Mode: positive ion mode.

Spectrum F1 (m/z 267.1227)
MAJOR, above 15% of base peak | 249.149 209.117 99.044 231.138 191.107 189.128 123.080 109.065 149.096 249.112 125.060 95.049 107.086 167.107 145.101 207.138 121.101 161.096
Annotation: The ion is C14H19O5+. This scan alone may not settle the call. (p = 0.97). tR 0.3 min.
Peaks:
- 249.112 = C14H17O4+
- 209.117 = C12H17O3+
- 191.107 = C12H15O2+
- 189.128 = C13H17O+
- 167.107 = C10H15O2+
- 161.096 = C11H13O+
- 149.096 = C10H13O+
- 145.101 = C11H13+
- 125.060 = C7H9O2+
- 109.065 = C7H9O+
- 107.086 = C8H11+
- 99.044 = C5H7O2+
- 95.049 = C6H7O+

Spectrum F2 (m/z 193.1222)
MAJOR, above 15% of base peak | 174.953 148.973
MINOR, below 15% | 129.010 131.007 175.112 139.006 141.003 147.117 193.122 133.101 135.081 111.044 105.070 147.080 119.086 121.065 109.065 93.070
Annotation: The ion is C12H17O2+. Much of the strong signal is not assigned to this ion. tR 0.1 min.

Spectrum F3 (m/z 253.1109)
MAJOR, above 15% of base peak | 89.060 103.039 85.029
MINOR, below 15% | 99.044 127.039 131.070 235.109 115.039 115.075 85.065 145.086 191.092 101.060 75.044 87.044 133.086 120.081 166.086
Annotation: By mass alone: 145.086 C7H13O3+, 131.070 C6H11O3+, 115.075 C6H11O2+, 103.039 C4H7O3+, 89.060 C4H9O2+, 85.065 C5H9O+. Possible markers: 89.060 (polyethylene glycol unit). tR 0.7 min.

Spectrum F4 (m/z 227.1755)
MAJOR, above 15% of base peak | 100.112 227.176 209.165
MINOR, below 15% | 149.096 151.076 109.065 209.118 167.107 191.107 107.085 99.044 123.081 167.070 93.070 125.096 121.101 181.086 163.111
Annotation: The ion is C12H23N2O2+. This scan alone may not settle the call. (p = 0.95). tR 0.5 min.
Peaks:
- 227.176 = precursor
- 209.165 = C12H21N2O+
- 167.107 = C10H15O2+
- 163.111 = C11H15O+
- 149.096 = C10H13O+
- 125.096 = C8H13O+
- 109.065 = C7H9O+
- 107.085 = C8H11+
- 100.112 = C6H14N+
- 99.044 = C5H7O2+
- 93.070 = C7H9+

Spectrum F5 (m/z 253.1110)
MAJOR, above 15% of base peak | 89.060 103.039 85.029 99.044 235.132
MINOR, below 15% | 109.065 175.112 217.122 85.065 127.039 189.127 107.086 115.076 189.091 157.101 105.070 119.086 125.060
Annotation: By mass alone: 157.101 C12H13+, 119.086 C9H11+, 115.076 C6H11O2+, 109.065 C7H9O+, 107.086 C8H11+, 105.070 C8H9+, 103.039 C4H7O3+, 89.060 C4H9O2+, 85.065 C5H9O+. Possible markers: 89.060 (polyethylene glycol unit). tR 0.8 min.

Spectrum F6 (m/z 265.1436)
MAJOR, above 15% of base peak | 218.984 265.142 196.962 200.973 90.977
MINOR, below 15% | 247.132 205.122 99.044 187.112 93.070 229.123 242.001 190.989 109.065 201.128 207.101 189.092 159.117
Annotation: Losses from the precursor: H2O to 247.132, C2H4O2 to 205.122. By mass alone: 159.117 C12H15+, 109.065 C7H9O+, 99.044 C5H7O2+, 93.070 C7H9+. tR 0.6 min.

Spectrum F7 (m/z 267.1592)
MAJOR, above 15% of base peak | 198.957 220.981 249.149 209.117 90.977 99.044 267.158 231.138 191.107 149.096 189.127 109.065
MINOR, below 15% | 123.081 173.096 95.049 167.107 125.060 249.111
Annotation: The ion is C15H23O4+. (p = 1.00). tR 0.6 min.
Peaks:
- 267.158 = precursor
- 249.149 = C15H21O3+
- 231.138 = C15H19O2+
- 209.117 = C12H17O3+
- 191.107 = C12H15O2+
- 189.127 = C13H17O+
- 173.096 = C12H13O+
- 167.107 = C10H15O2+
- 149.096 = C10H13O+
- 125.060 = C7H9O2+
- 109.065 = C7H9O+
- 99.044 = C5H7O2+
- 95.049 = C6H7O+

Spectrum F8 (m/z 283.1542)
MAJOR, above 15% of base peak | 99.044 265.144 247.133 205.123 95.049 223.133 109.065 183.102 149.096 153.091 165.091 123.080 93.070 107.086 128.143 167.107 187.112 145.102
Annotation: Likely formula C15H22O5 ([M+H]+, ion C15H23O5+). (p = 0.80). tR 0.8 min.
Chance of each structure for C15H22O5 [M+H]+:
- artemisinin, CC1CCC2C(C)C(=O)OC3OC4(C)CCC1C32OO4 13%
- CC1COC2OC3(C)CCC4C(C)C(=O)CC1C24OO3 7%
- CCC1C(=O)OC2OC3(C)CCC4CCCC1C42OO3 5%
- CC1CCC2CC(=O)OC3(C)OC4(C)CCC1C23OO4 4%
- CC12CC3OC4CCC(=O)OC4CC3OC1CCCO2 4%
- something else 67%
Peaks:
- 265.144 = C15H21O4+
- 247.133 = C15H19O3+
- 223.133 = C13H19O3+
- 205.123 = C13H17O2+
- 187.112 = C13H15O+
- 183.102 = C10H15O3+
- 167.107 = C10H15O2+
- 165.091 = C10H13O2+
- 153.091 = C9H13O2+
- 149.096 = C10H13O+
- 145.102 = C11H13+
- 109.065 = C7H9O+
- 107.086 = C8H11+
- 99.044 = C5H7O2+
- 95.049 = C6H7O+
- 93.070 = C7H9+

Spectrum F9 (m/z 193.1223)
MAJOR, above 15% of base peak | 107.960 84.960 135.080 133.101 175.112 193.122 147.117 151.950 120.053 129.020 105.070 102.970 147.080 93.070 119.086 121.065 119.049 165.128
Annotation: The ion is C12H17O2+. (p = 1.00). tR 0.6 min.
Peaks:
- 193.122 = precursor
- 175.112 = C12H15O+
- 165.128 = C11H17O+
- 147.117 = C11H15+
- 147.080 = C10H11O+
- 135.080 = C9H11O+
- 133.101 = C10H13+
- 121.065 = C8H9O+
- 119.086 = C9H11+
- 119.049 = C8H7O+
- 105.070 = C8H9+
- 93.070 = C7H9+

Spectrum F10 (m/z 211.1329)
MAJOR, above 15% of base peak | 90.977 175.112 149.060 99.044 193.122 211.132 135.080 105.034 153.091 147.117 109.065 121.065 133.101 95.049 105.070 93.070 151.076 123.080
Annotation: Likely formula C12H18O3 ([M+H]+, ion C12H19O3+). (p = 0.96). tR 0.6 min.
Peaks:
- 211.132 = precursor
- 193.122 = C12H17O2+
- 175.112 = C12H15O+
- 153.091 = C9H13O2+
- 151.076 = C9H11O2+
- 149.060 = C9H9O2+
- 147.117 = C11H15+
- 135.080 = C9H11O+
- 133.101 = C10H13+
- 121.065 = C8H9O+
- 109.065 = C7H9O+
- 105.070 = C8H9+
- 105.034 = C7H5O+
- 99.044 = C5H7O2+
- 95.049 = C6H7O+
- 93.070 = C7H9+

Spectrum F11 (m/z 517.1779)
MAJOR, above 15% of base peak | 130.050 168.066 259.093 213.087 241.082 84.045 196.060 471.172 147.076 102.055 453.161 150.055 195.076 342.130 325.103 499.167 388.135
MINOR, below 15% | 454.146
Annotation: Best ion formula, uncertain: C20H29N4O12+. Class: Carboxylic acids and derivatives. (p = 0.80). tR 0.9 min.
Peaks:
- 499.167 = C20H27N4O11+
- 471.172 = C19H27N4O10+
- 454.146 = C19H24N3O10+
- 453.161 = C19H25N4O9+
- 388.135 = C15H22N3O9+
- 342.130 = C14H20N3O7+
- 325.103 = C14H17N2O7+
- 259.093 = C10H15N2O6+
- 241.082 = C10H13N2O5+
- 213.087 = C9H13N2O4+
- 196.060 = C9H10NO4+
- 195.076 = C9H11N2O3+
- 168.066 = C8H10NO3+
- 150.055 = C8H8NO2+
- 147.076 = C5H11N2O3+
- 130.050 = C5H8NO3+
- 102.055 = C4H8NO2+
- 84.045 = C4H6NO+

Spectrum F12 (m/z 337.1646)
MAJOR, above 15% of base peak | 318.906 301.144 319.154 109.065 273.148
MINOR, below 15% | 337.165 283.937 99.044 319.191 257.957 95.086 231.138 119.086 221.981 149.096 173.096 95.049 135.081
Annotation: Likely formula C18H24O6 ([M+H]+, ion C18H25O6+). (p = 0.95). tR 0.1 min.
Peaks:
- 337.165 = precursor
- 319.154 = C18H23O5+
- 301.144 = C18H21O4+
- 273.148 = C17H21O3+
- 231.138 = C15H19O2+
- 173.096 = C12H13O+
- 149.096 = C10H13O+
- 135.081 = C9H11O+
- 119.086 = C9H11+
- 109.065 = C7H9O+
- 99.044 = C5H7O2+
- 95.086 = C7H11+
- 95.049 = C6H7O+

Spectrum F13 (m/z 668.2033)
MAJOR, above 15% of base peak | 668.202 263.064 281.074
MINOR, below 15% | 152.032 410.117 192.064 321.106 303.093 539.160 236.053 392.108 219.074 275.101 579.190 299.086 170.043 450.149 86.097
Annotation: Likely formula C25H35N5O15 ([M+Na]+, ion C25H35N5NaO15+). Another ion of the same compound would help confirm this. (p = 0.75). tR 0.7 min.
Peaks:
- 668.202 = precursor
- 579.190 = C23H32N4NaO12+
- 539.160 = C20H28N4NaO12+
- 450.149 = C18H25N3NaO9+
- 321.106 = C13H18N2NaO6+
- 281.074 = C10H14N2NaO6+
- 275.101 = C12H16N2NaO4+
- 263.064 = C10H12N2NaO5+
- 236.053 = C9H11NNaO5+
- 219.074 = C9H12N2NaO3+
- 192.064 = C8H11NNaO3+
- 152.032 = C5H7NNaO3+
- 86.097 = C5H12N+

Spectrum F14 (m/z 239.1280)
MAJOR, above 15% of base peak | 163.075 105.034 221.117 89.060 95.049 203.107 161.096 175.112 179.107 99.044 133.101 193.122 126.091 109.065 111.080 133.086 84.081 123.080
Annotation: Losses from the precursor: H2O to 221.117, 2 H2O to 203.107, C2H4O2 to 179.107, CH2O2 + H2O to 175.112. By mass alone: 133.101 C10H13+, 133.086 C6H13O3+, 111.080 C7H11O+, 109.065 C7H9O+, 99.044 C5H7O2+, 95.049 C6H7O+, 89.060 C4H9O2+, 84.081 C5H10N+. Possible markers: 133.086 (polyethylene glycol unit), 89.060 (polyethylene glycol unit), 84.081 (lysine or pipecolate immonium). tR 0.8 min.

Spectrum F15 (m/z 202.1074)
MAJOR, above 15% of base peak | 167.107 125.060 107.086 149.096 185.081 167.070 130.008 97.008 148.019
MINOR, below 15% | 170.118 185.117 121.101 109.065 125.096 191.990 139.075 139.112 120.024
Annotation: Best ion formula, uncertain: C9H16NO4+. Much of the strong signal is not assigned to this ion. tR 0.6 min.

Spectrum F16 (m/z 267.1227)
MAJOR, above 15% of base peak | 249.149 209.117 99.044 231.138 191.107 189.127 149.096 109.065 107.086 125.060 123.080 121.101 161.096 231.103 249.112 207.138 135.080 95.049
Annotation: The ion is C14H19O5+. This scan alone may not settle the call. (p = 0.97). tR 0.2 min.
Peaks:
- 249.112 = C14H17O4+
- 231.103 = C14H15O3+
- 209.117 = C12H17O3+
- 191.107 = C12H15O2+
- 189.127 = C13H17O+
- 161.096 = C11H13O+
- 149.096 = C10H13O+
- 135.080 = C9H11O+
- 125.060 = C7H9O2+
- 109.065 = C7H9O+
- 107.086 = C8H11+
- 99.044 = C5H7O2+
- 95.049 = C6H7O+

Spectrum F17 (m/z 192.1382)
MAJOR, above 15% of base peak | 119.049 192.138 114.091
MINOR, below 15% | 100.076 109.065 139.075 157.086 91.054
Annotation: Tentatively DEET, CCN(CC)C(=O)c1cccc(C)c1 or a related isomer (C12H17NO, [M+H]+). Class: Benzene and substituted derivatives. (p = 0.60). tR 0.9 min.
Chance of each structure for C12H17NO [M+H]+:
- DEET, CCN(CC)C(=O)c1cccc(C)c1 35%
- N,N-diethyl-4-methylbenzamide, CCN(CC)C(=O)c1ccc(C)cc1 4%
- something else 61%
Peaks:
- 192.138 = precursor
- 119.049 = C8H7O+
- 114.091 = C6H12NO+
- 100.076 = C5H10NO+

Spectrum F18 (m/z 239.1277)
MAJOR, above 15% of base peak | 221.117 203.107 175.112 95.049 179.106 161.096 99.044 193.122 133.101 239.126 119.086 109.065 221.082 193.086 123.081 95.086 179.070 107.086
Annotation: Likely formula C13H18O4 ([M+H]+, ion C13H19O4+). (p = 0.71). tR 0.4 min.
Peaks:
- 239.126 = precursor
- 221.117 = C13H17O3+
- 203.107 = C13H15O2+
- 193.122 = C12H17O2+
- 193.086 = C11H13O3+
- 179.106 = C11H15O2+
- 179.070 = C10H11O3+
- 175.112 = C12H15O+
- 161.096 = C11H13O+
- 133.101 = C10H13+
- 119.086 = C9H11+
- 109.065 = C7H9O+
- 107.086 = C8H11+
- 99.044 = C5H7O2+
- 95.086 = C7H11+
- 95.049 = C6H7O+

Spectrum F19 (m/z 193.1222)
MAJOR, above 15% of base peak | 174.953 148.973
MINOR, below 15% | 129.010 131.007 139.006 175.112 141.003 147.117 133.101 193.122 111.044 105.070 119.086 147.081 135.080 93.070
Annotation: The ion is C12H17O2+. Much of the strong signal is not assigned to this ion. tR 0.4 min.

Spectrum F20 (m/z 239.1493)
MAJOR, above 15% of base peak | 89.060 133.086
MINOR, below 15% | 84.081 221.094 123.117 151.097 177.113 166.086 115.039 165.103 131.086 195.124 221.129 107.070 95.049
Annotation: Likely pentaethylene glycol, OCCOCCOCCOCCOCCO (C10H22O6, [M+H]+). Class: Organooxygen compounds. (p = 0.83). tR 0.7 min.
Chance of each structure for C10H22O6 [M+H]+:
- pentaethylene glycol, OCCOCCOCCOCCOCCO 83%
- something else 17%
Peaks:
- 133.086 = C6H13O3+
- 89.060 = C4H9O2+

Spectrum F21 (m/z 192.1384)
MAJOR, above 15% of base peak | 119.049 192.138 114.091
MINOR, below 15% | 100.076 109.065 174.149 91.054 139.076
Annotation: Tentatively DEET, CCN(CC)C(=O)c1cccc(C)c1 or a related isomer (C12H17NO, [M+H]+). Class: Benzene and substituted derivatives. (p = 0.60). tR 0.8 min.
Chance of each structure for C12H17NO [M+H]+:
- DEET, CCN(CC)C(=O)c1cccc(C)c1 35%
- N,N-diethyl-4-methylbenzamide, CCN(CC)C(=O)c1ccc(C)cc1 4%
- something else 61%
Peaks:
- 192.138 = precursor
- 119.049 = C8H7O+
- 114.091 = C6H12NO+
- 100.076 = C5H10NO+

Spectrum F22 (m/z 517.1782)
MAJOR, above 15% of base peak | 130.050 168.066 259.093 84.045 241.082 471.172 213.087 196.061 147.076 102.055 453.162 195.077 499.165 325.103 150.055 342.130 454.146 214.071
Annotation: Best ion formula, uncertain: C20H29N4O12+. Class: Carboxylic acids and derivatives. (p = 0.80). tR 0.8 min.
Peaks:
- 471.172 = C19H27N4O10+
- 454.146 = C19H24N3O10+
- 453.162 = C19H25N4O9+
- 342.130 = C14H20N3O7+
- 325.103 = C14H17N2O7+
- 259.093 = C10H15N2O6+
- 241.082 = C10H13N2O5+
- 214.071 = C9H12NO5+
- 213.087 = C9H13N2O4+
- 196.061 = C9H10NO4+
- 195.077 = C9H11N2O3+
- 168.066 = C8H10NO3+
- 150.055 = C8H8NO2+
- 147.076 = C5H11N2O3+
- 130.050 = C5H8NO3+
- 102.055 = C4H8NO2+
- 84.045 = C4H6NO+

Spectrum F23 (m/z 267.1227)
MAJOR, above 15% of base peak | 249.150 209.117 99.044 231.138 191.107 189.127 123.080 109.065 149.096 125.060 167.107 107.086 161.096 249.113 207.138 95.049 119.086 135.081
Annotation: The ion is C14H19O5+. This scan alone may not settle the call. (p = 0.97). tR 0.1 min.
Peaks:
- 249.113 = C14H17O4+
- 209.117 = C12H17O3+
- 191.107 = C12H15O2+
- 189.127 = C13H17O+
- 167.107 = C10H15O2+
- 161.096 = C11H13O+
- 149.096 = C10H13O+
- 135.081 = C9H11O+
- 125.060 = C7H9O2+
- 119.086 = C9H11+
- 109.065 = C7H9O+
- 107.086 = C8H11+
- 99.044 = C5H7O2+
- 95.049 = C6H7O+

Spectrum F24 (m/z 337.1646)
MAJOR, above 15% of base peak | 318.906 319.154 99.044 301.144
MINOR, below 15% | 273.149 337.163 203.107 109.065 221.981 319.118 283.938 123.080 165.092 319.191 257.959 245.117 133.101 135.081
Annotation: Likely formula C18H24O6 ([M+H]+, ion C18H25O6+). tR 0.4 min.

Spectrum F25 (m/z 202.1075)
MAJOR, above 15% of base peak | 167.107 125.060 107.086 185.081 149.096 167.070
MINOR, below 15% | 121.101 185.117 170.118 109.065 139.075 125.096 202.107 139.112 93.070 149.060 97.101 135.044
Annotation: Likely formula C9H12O4 ([M+NH4]+, ion C9H16NO4+). tR 0.8 min.

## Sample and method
Source given for the study: environmental samples
Instrument: Q Exactive
Study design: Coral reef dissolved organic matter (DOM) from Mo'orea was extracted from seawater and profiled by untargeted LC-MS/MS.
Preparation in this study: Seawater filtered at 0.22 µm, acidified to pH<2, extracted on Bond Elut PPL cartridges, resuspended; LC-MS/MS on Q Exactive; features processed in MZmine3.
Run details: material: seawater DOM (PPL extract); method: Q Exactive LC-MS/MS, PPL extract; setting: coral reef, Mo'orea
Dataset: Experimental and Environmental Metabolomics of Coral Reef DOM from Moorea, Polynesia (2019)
